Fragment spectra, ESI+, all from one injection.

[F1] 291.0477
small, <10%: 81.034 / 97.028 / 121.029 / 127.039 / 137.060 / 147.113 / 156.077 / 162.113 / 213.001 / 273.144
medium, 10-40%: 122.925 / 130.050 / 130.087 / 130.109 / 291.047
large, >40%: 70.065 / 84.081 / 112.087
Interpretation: Low-mass fragments fit 112.087 C5H10N3+, 84.081 C5H10N+, 70.065 C4H8N+. Often a marker: 84.081 (lysine or pipecolate immonium), 70.065 (proline immonium); isomers are possible. No confident formula. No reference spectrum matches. Elutes at 0.3 min.

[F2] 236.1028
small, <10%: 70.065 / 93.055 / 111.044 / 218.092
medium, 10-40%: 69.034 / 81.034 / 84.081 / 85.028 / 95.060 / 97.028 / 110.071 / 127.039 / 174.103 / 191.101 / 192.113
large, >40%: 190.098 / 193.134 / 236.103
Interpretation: Precursor loses CO2 to 192.113, CH2O2 to 190.098. Likely formula C11H13N3O3 ([M+H]+, ion C11H14N3O3+). Confidence 0.77. Elutes at 0.3 min.

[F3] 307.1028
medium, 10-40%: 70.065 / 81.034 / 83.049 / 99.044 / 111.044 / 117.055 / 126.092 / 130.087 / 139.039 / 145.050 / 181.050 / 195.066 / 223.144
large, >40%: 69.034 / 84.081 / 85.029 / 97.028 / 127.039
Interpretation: Precursor loses C6H10O5 to 145.050, C6H12O6 to 127.039. Low-mass fragments fit 127.039 C6H7O3+, 84.081 C5H10N+, 69.034 C4H5O+. Often a marker: 84.081 (lysine or pipecolate immonium); isomers are possible. No confident formula. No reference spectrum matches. Elutes at 0.3 min.

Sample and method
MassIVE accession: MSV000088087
